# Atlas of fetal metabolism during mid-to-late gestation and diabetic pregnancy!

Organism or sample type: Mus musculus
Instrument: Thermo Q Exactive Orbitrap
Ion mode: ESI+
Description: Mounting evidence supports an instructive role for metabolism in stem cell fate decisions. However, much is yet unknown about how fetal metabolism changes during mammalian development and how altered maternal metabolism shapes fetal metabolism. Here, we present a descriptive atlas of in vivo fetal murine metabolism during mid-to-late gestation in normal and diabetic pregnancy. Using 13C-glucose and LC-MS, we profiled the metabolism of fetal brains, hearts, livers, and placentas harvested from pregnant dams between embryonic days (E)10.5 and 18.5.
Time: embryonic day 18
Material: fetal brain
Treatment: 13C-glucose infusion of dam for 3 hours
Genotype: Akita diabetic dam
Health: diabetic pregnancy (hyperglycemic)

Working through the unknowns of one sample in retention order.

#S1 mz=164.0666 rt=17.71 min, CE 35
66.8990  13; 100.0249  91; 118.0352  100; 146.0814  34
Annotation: Reads as magnesium adduct ion (MgC6H10N3O+).

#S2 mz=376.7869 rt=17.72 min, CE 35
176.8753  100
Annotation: Reads as inorganic or metal-containing ion.

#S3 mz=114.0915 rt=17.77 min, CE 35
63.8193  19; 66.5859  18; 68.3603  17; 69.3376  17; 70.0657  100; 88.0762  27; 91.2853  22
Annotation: C6H12NO+; most likely C6H11NO as [M+H]+. No structure assigned. The spectrum may be mixed.
Candidates for C6H13NO2 [M+H-H2O]+, with the chance of each: 4-(2-Hydroxyethyl)morpholine, OCCN1CCOCC1 (0.16); none of these (0.84)

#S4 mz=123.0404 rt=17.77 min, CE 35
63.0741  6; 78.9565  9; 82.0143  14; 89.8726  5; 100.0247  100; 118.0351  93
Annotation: Reads as magnesium adduct ion (MgC4H7N2O+).

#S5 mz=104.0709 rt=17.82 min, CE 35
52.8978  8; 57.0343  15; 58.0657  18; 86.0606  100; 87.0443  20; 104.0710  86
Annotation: Neutral losses: NH3 to 87.0443, H2O to 86.0606, CH2O2 to 58.0657. [M+H]+ of C4H9NO2; best candidate, uncertain: 3-aminoisobutanoic acid, CC(CN)C(=O)O.
Candidates for C4H9NO2 [M+H]+, with the chance of each: 3-aminoisobutanoic acid, CC(CN)C(=O)O (0.62); none of these (0.38)

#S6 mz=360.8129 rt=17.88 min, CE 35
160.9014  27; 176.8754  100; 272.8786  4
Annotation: Reads as inorganic or metal-containing ion. This scan alone may not settle the call.

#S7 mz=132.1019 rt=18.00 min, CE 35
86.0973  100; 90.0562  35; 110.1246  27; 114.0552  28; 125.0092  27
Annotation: Neutral losses: C3H6 to 90.0562, CH2O2 to 86.0973. C6H14NO2+; most likely C6H13NO2 as [M+H]+. No structure assigned. The spectrum may be mixed.

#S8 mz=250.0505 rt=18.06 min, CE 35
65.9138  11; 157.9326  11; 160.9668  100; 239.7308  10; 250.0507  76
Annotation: Reads as inorganic or metal-containing ion.

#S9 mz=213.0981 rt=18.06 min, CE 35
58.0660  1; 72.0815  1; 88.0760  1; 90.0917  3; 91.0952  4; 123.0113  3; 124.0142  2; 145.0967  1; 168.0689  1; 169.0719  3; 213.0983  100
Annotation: The ion is C7H18NO4S+. What was isolated is the M+1 isotope of that ion.

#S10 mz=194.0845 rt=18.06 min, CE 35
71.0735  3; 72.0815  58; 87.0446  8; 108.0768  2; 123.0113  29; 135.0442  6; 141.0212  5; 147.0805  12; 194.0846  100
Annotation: Ion formula probably C7H16NO3S+.

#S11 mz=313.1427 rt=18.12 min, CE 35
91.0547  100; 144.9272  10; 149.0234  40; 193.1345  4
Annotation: Main product ions: 149.0234 C8H5O3+, 91.0547 C7H7+. Likely Benzyl butyl phthalate, CCCCOC(=O)c1ccccc1C(=O)OCc1ccccc1 or a close isomer (C19H20O4, [M+H]+).
Candidates for C19H20O4 [M+H]+, with the chance of each: Benzyl butyl phthalate, CCCCOC(=O)c1ccccc1C(=O)OCc1ccccc1 (0.85); none of these (0.15)

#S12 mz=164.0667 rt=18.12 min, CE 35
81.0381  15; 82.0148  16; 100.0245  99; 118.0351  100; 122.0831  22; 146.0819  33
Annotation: Reads as magnesium adduct ion (MgC6H10N3O+).

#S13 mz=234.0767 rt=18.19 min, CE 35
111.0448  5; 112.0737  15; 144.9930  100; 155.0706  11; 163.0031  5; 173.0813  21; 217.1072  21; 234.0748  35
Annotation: Main product ions: 163.0031 C3H8NaO4S+, 144.9930 C3H6NaO3S+, 112.0737 C4H11NNaO+, 111.0448 C6H7O2+. [M+Na]+ of C7H17NO4S; best candidate, uncertain: C[N+](C)(CCO)CCCS(=O)(=O)[O-].
Candidates for C7H17NO4S [M+Na]+, with the chance of each: C[N+](C)(CCO)CCCS(=O)(=O)[O-] (0.59); none of these (0.41)

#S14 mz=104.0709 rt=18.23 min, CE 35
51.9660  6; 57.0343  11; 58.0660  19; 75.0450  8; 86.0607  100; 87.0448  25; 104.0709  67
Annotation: Neutral losses: NH3 to 87.0448, H2O to 86.0607, CH2O2 to 58.0660. [M+H]+ of C4H9NO2; best candidate, uncertain: 3-aminoisobutanoic acid, CC(CN)C(=O)O.
Candidates for C4H9NO2 [M+H]+, with the chance of each: 3-aminoisobutanoic acid, CC(CN)C(=O)O (0.61); none of these (0.39)

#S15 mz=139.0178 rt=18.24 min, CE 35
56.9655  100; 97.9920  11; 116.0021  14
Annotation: Reads as calcium adduct ion (CaC4H7N2O+). This scan alone may not settle the call.
